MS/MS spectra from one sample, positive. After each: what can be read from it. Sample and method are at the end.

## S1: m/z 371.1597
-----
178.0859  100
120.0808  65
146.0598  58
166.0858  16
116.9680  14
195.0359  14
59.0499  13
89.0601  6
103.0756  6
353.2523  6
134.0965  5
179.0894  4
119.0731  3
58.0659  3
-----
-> Fragments: 178.0859 C10H12NO2+, 146.0598 C9H8NO+, 120.0808 C8H10N+. [M+H]+ of C20H22N2O5; probably COC(=O)NC(Cc1ccccc1)C(=O)NC(Cc1ccccc1)C(=O)O or a near isomer. Confidence 0.76. Observed at 111 s.
Candidates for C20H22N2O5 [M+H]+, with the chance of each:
- COC(=O)NC(Cc1ccccc1)C(=O)NC(Cc1ccccc1)C(=O)O 0.76
- something else 0.24

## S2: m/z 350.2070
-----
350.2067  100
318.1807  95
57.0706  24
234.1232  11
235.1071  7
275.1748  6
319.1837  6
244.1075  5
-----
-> Losses from the precursor: CH4O to 318.1807. Fragments: 318.1807 C17H24N3O3+, 234.1232 C12H16N3O2+, 57.0706 C4H9+. Likely formula C18H27N3O4 ([M+H]+, ion C18H28N3O4+). Confidence 0.85. Observed at 112 s.
Candidates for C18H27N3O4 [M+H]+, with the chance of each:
- COC(=O)Nc1cc(NC(=O)C(C)(C)C)cc(NC(=O)C(C)(C)C)c1 (in silico) 0.10
- something else 0.90

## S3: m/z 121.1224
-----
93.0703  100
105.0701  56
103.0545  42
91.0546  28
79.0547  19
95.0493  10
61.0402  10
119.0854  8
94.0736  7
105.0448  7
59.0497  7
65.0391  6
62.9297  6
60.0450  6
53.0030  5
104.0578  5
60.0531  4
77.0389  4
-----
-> No confident match or formula. Observed at 112 s.

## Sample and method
Sample origin: Homo sapiens
Instrument: Q-Exactive MS
Study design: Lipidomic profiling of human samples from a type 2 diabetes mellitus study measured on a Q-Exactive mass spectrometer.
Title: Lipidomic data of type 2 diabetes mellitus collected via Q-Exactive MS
